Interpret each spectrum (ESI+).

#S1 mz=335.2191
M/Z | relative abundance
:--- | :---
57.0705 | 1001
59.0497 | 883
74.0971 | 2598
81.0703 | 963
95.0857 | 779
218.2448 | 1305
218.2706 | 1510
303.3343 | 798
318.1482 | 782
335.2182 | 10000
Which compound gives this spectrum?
Small ions: 95.0857 C7H11+, 81.0703 C6H9+, 74.0971 C4H12N+, 59.0497 C3H7O+, 57.0705 C4H9+. No formula scored well. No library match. Elutes at 8.1 min.

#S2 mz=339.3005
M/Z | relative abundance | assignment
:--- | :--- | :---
57.0706 | 2637 | C4H9+
67.0548 | 2241 | C5H7+
69.0705 | 2974 | C5H9+
74.0970 | 10000 | C4H12N+
81.0703 | 4485 | C6H9+
83.0859 | 2808 | C6H11+
95.0859 | 4167 | C7H11+
97.1014 | 1721 | C7H13+
109.1016 | 2817 | C8H13+
263.2361 | 2238 | 
Identity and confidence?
Best ion formula, uncertain: C20H39N2O2+. This ion alone may not settle the call. (p = 0.75). Elutes at 8.1 min.

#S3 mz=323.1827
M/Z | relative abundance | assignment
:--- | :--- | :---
57.0705 | 1075 | C4H9+
59.0499 | 1711 | C3H7O+
69.0704 | 878 | C5H9+
74.0971 | 2410 | 
95.0857 | 1170 | C7H11+
111.1168 | 963 | C8H15+
123.1168 | 746 | C9H15+
155.0314 | 10000 | C5H8NaO4+ loss of C11H20O
169.1582 | 1443 | 
323.1804 | 947 | precursor
Which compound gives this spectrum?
Best ion formula, uncertain: C16H28NaO5+. (p = 0.66). Elutes at 8.2 min.

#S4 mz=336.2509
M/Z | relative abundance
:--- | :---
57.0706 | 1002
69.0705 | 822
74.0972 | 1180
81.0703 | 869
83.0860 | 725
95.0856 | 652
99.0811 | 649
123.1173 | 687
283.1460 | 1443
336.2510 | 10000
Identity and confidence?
Small ions: 123.1173 C9H15+, 99.0811 C6H11O+, 95.0856 C7H11+, 83.0860 C6H11+, 81.0703 C6H9+, 69.0705 C5H9+. No formula scored well. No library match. Elutes at 8.2 min.

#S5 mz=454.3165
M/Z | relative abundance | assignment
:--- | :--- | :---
56.0503 | 2306 | C3H6N+
57.0706 | 880 | C4H9+
74.0970 | 6597 | C4H12N+
100.0761 | 2644 | C5H10NO+
142.1228 | 10000 | C8H16NO+
156.1383 | 3035 | C9H18NO+
195.1378 | 3250 | C12H19O2+
281.1743 | 831 | 
354.2272 | 2649 | 
454.3177 | 2035 | precursor
Annotation?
C25H44NO6+; most likely C25H43NO6 as [M+H]+. No structure assigned. (p = 0.73). Elutes at 8.2 min.

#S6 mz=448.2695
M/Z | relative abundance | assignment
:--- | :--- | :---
57.0706 | 1279 | C4H9+
74.0970 | 10000 | C4H12N+
75.1003 | 303 | 
107.0853 | 241 | 
218.0988 | 333 | 
218.1246 | 1042 | 
303.3314 | 246 | 
What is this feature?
Best ion formula, uncertain: C25H38NO6+. This ion alone may not settle the call. (p = 0.86). Elutes at 8.2 min.

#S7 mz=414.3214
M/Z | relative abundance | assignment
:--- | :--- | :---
57.0706 | 1200 | C4H9+
74.0970 | 10000 | C4H12N+
75.1001 | 297 | 
81.0706 | 219 | 
89.0603 | 245 | 
91.0582 | 276 | 
107.0867 | 187 | 
119.8404 | 171 | 
Best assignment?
Best ion formula, uncertain: C23H44NO5+. (p = 0.84). Elutes at 8.2 min.

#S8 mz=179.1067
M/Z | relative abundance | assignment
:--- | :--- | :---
55.0549 | 3096 | C4H7+ loss of C7H8O2
57.0342 | 2321 | C3H5O+ loss of C8H10O
83.0860 | 9102 | C6H11+ loss of C5H4O2
100.1124 | 10000 | 
105.0701 | 3875 | C8H9+ loss of C3H6O2
109.0650 | 2203 | C7H9O+ loss of C4H6O
111.9687 | 2981 | 
133.0648 | 6973 | C9H9O+ loss of C2H6O
161.0961 | 2048 | C11H13O+ loss of H2O
179.1065 | 1968 | precursor
Identity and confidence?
C11H15O2+; most likely C11H14O2 as [M+H]+. No structure assigned. (p = 0.77). Elutes at 8.3 min.

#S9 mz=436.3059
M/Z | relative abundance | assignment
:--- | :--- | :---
57.0706 | 1448 | C4H9+
72.9025 | 303 | 
74.0971 | 10000 | C4H12N+
80.9484 | 446 | 
196.1695 | 367 | 
202.1845 | 449 | 
303.3242 | 454 | 
What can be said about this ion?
Best ion formula, uncertain: C25H42NO5+. A better scan would help confirm this. (p = 0.77). Elutes at 8.3 min.

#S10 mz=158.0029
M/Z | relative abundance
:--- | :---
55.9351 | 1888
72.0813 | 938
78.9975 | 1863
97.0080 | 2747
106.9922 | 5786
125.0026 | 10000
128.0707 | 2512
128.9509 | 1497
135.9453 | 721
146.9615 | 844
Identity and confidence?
No formula scored well. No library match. Elutes at 8.3 min.

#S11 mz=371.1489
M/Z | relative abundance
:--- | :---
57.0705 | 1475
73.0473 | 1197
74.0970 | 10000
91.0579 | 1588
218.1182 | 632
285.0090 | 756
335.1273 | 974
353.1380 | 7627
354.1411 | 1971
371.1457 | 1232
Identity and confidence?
Best ion formula, uncertain: C21H23O6+. Much of the strong signal is not assigned to this ion. Elutes at 8.3 min.

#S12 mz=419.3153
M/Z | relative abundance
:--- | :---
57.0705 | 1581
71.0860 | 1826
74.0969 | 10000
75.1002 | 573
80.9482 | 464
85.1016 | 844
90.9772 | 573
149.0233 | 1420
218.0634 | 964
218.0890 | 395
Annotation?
Best ion formula, uncertain: C26H43O4+. This spectrum alone may not be enough to confirm it. Much of the strong signal is not assigned to this ion. Elutes at 8.3 min.

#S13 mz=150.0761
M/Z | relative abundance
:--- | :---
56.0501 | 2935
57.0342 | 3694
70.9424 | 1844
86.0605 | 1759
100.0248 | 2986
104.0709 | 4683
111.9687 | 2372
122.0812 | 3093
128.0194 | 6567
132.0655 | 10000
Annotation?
C5H12NO4+; most likely C5H11NO4 as [M+H]+. No structure assigned. Much of the strong signal is not assigned to this ion. Elutes at 8.4 min.

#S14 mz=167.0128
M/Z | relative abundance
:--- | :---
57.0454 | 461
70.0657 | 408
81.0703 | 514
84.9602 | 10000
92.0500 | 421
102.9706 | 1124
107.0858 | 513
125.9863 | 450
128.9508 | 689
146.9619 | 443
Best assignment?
Reads as inorganic or metal-containing ion. A better scan would help confirm this. (p = 0.78). Elutes at 8.4 min.

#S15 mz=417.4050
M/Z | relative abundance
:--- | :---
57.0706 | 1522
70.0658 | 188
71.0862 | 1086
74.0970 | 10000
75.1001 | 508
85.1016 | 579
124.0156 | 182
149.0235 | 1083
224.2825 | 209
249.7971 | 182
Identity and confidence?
Candidate ion formulas, none certain: C24H53N2O3+ (65% of fragment height). Top candidate: [M+H]+ of C24H52N2O3. Assuming C24H53N2O3+: main product ions: 85.1016 C6H13+, 74.0970 C4H12N+, 71.0862 C5H11+, 57.0706 C4H9+. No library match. Elutes at 8.4 min.

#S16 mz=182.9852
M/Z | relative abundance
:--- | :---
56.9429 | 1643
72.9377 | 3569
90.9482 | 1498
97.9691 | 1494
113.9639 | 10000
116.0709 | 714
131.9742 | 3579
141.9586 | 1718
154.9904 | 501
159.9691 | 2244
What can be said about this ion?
Reads as inorganic or metal-containing ion. (p = 0.80). Elutes at 8.5 min.

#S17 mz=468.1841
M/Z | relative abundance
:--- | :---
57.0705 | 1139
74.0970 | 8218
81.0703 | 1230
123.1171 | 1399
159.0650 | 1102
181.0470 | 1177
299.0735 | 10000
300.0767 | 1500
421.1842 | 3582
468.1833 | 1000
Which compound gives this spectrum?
Small ions: 123.1171 C9H15+, 81.0703 C6H9+, 74.0970 C4H12N+, 57.0705 C4H9+. No formula scored well. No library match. Elutes at 8.5 min.

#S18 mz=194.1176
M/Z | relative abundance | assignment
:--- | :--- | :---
58.0658 | 3450 | C3H8N+ loss of C8H8O2
81.0703 | 1423 | C6H9+ loss of C5H7NO2
95.0859 | 1458 | C7H11+ loss of C4H5NO2
109.9589 | 1566 | 
135.0441 | 9780 | C8H7O2+ loss of C3H9N
138.0663 | 4250 | 
141.9701 | 2063 | 
149.0594 | 1555 | C9H9O2+ loss of C2H7N
170.9733 | 2015 | 
194.1170 | 10000 | precursor
Which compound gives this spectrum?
C11H16NO2+; most likely C11H15NO2 as [M+H]+. No structure assigned. (p = 0.79). Elutes at 8.5 min.

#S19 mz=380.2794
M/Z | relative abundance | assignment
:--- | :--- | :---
57.0705 | 1128 | C4H9+
74.0970 | 10000 | C4H12N+
75.1003 | 486 | 
81.0708 | 386 | 
84.8788 | 387 | 
95.0859 | 383 | 
199.1114 | 789 | 
203.0655 | 433 | 
216.8310 | 3293 | 
303.3278 | 657 | 
Identity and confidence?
Ion formula C22H38NO4+; adduct and structure open. A better scan would help confirm this. (p = 0.98). Elutes at 8.5 min.

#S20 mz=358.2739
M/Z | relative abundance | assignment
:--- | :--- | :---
57.0705 | 954 | C4H9+
74.0970 | 10000 | C4H12N+
75.1002 | 330 | 
121.1012 | 292 | 
148.0221 | 284 | 
191.1416 | 194 | 
249.1495 | 210 | 
285.1479 | 327 | 
303.3277 | 219 | 
341.2094 | 617 | 
What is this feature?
Best ion formula, uncertain: C23H36NO2+. This ion alone may not settle the call. (p = 0.84). Elutes at 8.5 min.

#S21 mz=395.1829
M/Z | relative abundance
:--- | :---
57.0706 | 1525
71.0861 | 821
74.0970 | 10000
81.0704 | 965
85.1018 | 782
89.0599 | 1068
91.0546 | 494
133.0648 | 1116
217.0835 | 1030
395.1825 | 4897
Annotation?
Small ions: 133.0648 C9H9O+, 89.0599 C4H9O2+, 85.1018 C6H13+, 81.0704 C6H9+, 74.0970 C4H12N+, 71.0861 C5H11+. No formula scored well. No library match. Elutes at 8.5 min.

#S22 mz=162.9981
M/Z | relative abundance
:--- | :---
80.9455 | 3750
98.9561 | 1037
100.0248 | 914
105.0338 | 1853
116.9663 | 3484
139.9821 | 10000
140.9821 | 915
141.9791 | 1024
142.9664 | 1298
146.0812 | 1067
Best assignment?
Reads as inorganic or metal-containing ion. A better scan would help confirm this. (p = 0.78). Elutes at 8.6 min.

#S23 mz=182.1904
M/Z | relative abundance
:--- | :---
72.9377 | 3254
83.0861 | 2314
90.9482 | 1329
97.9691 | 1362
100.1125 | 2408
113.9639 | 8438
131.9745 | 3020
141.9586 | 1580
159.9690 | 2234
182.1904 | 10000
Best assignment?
Best ion formula, uncertain: C12H24N+. Much of the strong signal is not assigned to this ion. Elutes at 8.6 min.

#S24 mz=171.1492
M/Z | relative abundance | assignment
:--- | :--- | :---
57.0342 | 9712 | C3H5O+ loss of C6H14N2
67.0549 | 2695 | C5H7+ loss of C4H12N2O
72.0450 | 10000 | C3H6NO+ loss of C6H13N
89.0714 | 9136 | C3H9N2O+ loss of C6H10
109.1016 | 3203 | C8H13+ loss of CH6N2O
132.0811 | 2742 | 
146.0811 | 4788 | 
149.9405 | 3857 | 
150.0141 | 4082 | 
171.1492 | 8662 | precursor
Best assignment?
C9H19N2O+; most likely C9H18N2O as [M+H]+. No structure assigned. (p = 0.80). Elutes at 8.6 min.

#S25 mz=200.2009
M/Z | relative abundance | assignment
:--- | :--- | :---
57.0706 | 1229 | C4H9+ loss of C8H17NO
69.0705 | 327 | C5H9+ loss of C7H17NO
71.0862 | 439 | C5H11+ loss of C7H15NO
74.0607 | 541 | C3H8NO+ loss of C9H18
81.0704 | 263 | C6H9+ loss of C6H17NO
88.0762 | 2042 | C4H10NO+ loss of C8H16
102.0917 | 1166 | C5H12NO+ loss of C7H14
116.1071 | 350 | C6H14NO+ loss of C6H12
128.9507 | 406 | 
200.2009 | 10000 | precursor
What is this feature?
[M+H]+ of C12H25NO; a weak lead is Dodecanamide, CCCCCCCCCCCC(N)=O or something close to it. (p = 0.60). Elutes at 8.6 min.
Candidates for C12H25NO [M+H]+, with the chance of each: Dodecanamide, CCCCCCCCCCCC(N)=O (60%); other (40%)

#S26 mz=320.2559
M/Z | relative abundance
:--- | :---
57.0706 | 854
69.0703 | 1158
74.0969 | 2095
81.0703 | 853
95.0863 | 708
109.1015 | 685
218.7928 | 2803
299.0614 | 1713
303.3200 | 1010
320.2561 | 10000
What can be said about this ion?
Small ions: 109.1015 C8H13+, 95.0863 C7H11+, 81.0703 C6H9+, 74.0969 C4H12N+, 69.0703 C5H9+. No formula scored well. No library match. Elutes at 8.7 min.

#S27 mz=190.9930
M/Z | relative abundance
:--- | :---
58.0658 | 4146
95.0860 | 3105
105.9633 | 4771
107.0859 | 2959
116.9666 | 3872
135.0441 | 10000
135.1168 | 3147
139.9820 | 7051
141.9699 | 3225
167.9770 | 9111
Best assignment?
Reads as inorganic or metal-containing ion. (p = 0.80). Elutes at 8.7 min.

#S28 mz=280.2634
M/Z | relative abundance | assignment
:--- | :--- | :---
55.0549 | 4333 | C4H7+
57.0706 | 4028 | C4H9+
67.0549 | 6743 | C5H7+
69.0705 | 7842 | C5H9+
81.0705 | 8936 | C6H9+ loss of C12H25NO
83.0861 | 7339 | C6H11+ loss of C12H23NO
95.0860 | 10000 | C7H11+ loss of C11H23NO
97.1017 | 4319 | C7H13+ loss of C11H21NO
109.1015 | 6089 | C8H13+ loss of C10H21NO
123.1171 | 2983 | C9H15+ loss of C9H19NO
What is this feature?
Tentatively the lipid FA 18:2 amide (C18H33NO, [M+H]+). (p = 0.66). Elutes at 8.7 min.

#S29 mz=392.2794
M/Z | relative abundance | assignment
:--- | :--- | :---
57.0706 | 1471 | C4H9+
71.0861 | 313 | 
74.0970 | 10000 | C4H12N+
75.1002 | 407 | 
80.9485 | 471 | 
89.0600 | 264 | 
121.1018 | 284 | 
133.0656 | 371 | 
347.3014 | 468 | 
392.2763 | 424 | precursor
Annotation?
Best ion formula, uncertain: C23H38NO4+. (p = 0.60). Elutes at 8.7 min.
Candidates for C23H37NO4 [M+H]+, with the chance of each: CCN(CC)C(=O)C1CCC2C3CCC(=O)C(C)(CCC(=O)O)C3CCC12C (43%); methyl 4-[11-(butylamino)-11-oxoundecoxy]benzoate, CCCCNC(=O)CCCCCCCCCCOc1ccc(C(=O)OC)cc1 (8%); other (49%)

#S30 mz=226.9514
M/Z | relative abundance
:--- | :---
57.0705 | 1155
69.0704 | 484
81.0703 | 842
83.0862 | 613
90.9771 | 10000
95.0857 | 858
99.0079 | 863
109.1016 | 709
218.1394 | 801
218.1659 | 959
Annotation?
Probably not a sample metabolite as such: salt cluster ion, C3HO4F3Na3+. A better scan would help confirm this. (p = 0.95). Elutes at 8.7 min.

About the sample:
Source given for the study: environmental samples
Acquired on: Q Exactive HF
Preparation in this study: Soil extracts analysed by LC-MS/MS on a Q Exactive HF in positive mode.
Setting: forest
Method: positive mode LC-MS/MS, Q Exactive HF
Material: forest soil
Project: Tuebingen Forest Soil Meta-Metabolome
